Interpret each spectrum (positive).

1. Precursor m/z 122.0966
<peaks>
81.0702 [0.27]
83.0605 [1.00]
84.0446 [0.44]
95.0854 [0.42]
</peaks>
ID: Best ion formula, uncertain: C8H12N+. Some main peaks are unassigned, so the spectrum may be mixed. RT 426 s.

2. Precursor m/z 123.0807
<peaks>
67.0547 [0.02] <C5H7+>
83.0607 [0.02]
123.0807 [1.00] <precursor>
</peaks>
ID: Ion C8H11O+, likely [M+H]+ of C8H10O; structure open. This scan alone may not settle the call. (p = 0.90). RT 427 s.
Possible structures for C8H10O [M+H]+ (probability): 2-Phenylethanol, OCCc1ccccc1: 0.15; 4-Ethylphenol, CCc1ccc(O)cc1: 0.05; 2,6-Xylenol, Cc1cccc(C)c1O: 0.04; 2-Methylbenzyl alcohol, Cc1ccccc1CO: 0.04; 3,4-Xylenol, Cc1ccc(O)cc1C: 0.03; something else: 0.69

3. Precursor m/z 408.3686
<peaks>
57.0704 [0.02]
89.0599 [1.00]
90.0631 [0.06]
107.0705 [0.09] <C4H11O3+>
133.0863 [0.52]
134.0900 [0.05]
151.0971 [0.07] <C6H15O4+>
177.1125 [0.08]
195.1233 [0.44] <C8H19O5+>
196.1270 [0.08]
</peaks>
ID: [M+NH4]+ of C22H46O5; a weak lead is 2-[2-[2-(2-tetradecoxyethoxy)ethoxy]ethoxy]ethanol, CCCCCCCCCCCCCCOCCOCCOCCOCCO or something close to it. (p = 0.65). RT 426 s.
Possible structures for C22H46O5 [M+NH4]+ (probability): 2-[2-[2-(2-tetradecoxyethoxy)ethoxy]ethoxy]ethanol, CCCCCCCCCCCCCCOCCOCCOCCOCCO: 0.65; something else: 0.35

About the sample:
Species: Homo sapiens
Mass spectrometer: Q Exactive
Preparation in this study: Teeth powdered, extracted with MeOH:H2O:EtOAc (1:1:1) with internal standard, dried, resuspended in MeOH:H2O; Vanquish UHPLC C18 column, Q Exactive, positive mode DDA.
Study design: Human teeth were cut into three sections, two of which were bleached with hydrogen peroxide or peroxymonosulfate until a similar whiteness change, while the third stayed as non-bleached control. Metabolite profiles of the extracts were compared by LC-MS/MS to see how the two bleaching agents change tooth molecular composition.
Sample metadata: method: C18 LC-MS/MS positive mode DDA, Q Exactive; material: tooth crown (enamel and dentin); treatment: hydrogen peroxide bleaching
Study: phase 3 300 human teeth samples
Tags: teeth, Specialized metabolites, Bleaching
